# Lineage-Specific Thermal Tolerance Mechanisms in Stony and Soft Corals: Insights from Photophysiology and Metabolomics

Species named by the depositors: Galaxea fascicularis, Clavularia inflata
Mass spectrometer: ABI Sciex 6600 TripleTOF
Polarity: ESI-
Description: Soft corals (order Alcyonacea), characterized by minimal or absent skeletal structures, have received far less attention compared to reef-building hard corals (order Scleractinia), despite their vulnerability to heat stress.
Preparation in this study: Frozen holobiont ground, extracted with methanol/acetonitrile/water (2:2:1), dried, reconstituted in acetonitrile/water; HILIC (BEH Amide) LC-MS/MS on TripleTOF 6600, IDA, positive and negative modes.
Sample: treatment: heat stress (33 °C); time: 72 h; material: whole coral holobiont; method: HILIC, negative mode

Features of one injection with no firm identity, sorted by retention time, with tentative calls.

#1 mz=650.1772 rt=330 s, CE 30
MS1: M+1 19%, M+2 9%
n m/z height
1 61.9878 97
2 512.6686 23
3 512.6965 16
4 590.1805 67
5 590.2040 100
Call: Candidate ion formulas, none certain: C33H33NO11P-, score 0.26.

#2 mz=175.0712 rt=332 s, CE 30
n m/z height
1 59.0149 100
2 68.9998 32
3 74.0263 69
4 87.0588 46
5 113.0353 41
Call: Ion C6H11N2O4-, likely [M-H]- of C6H12N2O4; structure open. Likely class: Carboxylic acids and derivatives. (p = 0.86) The spectrum may be mixed.
Annotated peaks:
59.0149 = C2H3O2-
68.9998 = C3HO2-
74.0263 = C2H4NO2-
113.0353 = C4H5N2O2-

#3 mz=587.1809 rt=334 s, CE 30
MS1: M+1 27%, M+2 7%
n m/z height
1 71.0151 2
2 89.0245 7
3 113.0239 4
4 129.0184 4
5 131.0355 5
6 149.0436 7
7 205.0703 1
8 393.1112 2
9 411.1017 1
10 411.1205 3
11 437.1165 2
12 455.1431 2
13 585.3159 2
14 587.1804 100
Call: Ion C22H35O18-, likely [M-H]- of C22H36O18; structure open. Likely class: Organooxygen compounds. (p = 0.79).
Annotated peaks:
71.0151 = C3H3O2-
89.0245 = C3H5O3-
113.0239 = C5H5O3-
129.0184 = C5H5O4-
131.0355 = C5H7O4-
149.0436 = C5H9O5-
205.0703 = C8H13O6-
411.1017 = C11H23O16-
437.1165 = C13H25O16-
455.1431 = C17H27O14-
587.1804 = precursor

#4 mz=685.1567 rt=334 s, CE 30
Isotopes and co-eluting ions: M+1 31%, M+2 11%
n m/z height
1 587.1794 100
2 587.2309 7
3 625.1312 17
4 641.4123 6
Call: Neutral losses: C2H4O2 to 625.1312, H3PO4 to 587.1794.

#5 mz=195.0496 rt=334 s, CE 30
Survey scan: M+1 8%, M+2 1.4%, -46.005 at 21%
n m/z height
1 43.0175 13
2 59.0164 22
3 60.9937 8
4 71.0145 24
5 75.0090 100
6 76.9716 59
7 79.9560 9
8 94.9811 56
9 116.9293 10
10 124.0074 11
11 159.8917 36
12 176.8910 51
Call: Best ion formula, uncertain: C6H11O7-. Much of the strong signal is not assigned to this ion.

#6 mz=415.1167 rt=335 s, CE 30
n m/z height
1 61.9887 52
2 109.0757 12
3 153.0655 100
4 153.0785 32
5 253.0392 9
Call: Candidate ion formulas, none certain: C17H23N2O8S-, score 0.09.

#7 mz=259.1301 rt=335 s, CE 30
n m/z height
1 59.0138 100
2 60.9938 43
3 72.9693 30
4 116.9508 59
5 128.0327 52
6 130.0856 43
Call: Ion C11H19N2O5-, likely [M-H]- of C11H20N2O5; structure open. Likely class: Carboxylic acids and derivatives. A better scan would help confirm this. (p = 0.91).
Annotated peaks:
59.0138 = C2H3O2-
60.9938 = CHO3-
130.0856 = C6H12NO2-
Possible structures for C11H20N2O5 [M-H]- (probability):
Glu-Leu, CC(C)CC(NC(=O)C(N)CCC(=O)O)C(=O)O 20%
glutamylisoleucine, CCC(C)C(NC(=O)C(N)CCC(=O)O)C(=O)O 10%
something else 70%

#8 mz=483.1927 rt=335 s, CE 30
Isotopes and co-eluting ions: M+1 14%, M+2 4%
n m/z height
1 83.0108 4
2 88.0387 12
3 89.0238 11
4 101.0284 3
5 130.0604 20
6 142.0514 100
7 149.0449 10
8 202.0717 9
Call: Ion C18H27N8O8-, likely [2M-H]- of C9H14N4O4; structure open. Another ion of the same compound would help confirm this. (p = 0.75).
Annotated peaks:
89.0238 = C3H5O3-
142.0514 = C6H8NO3-
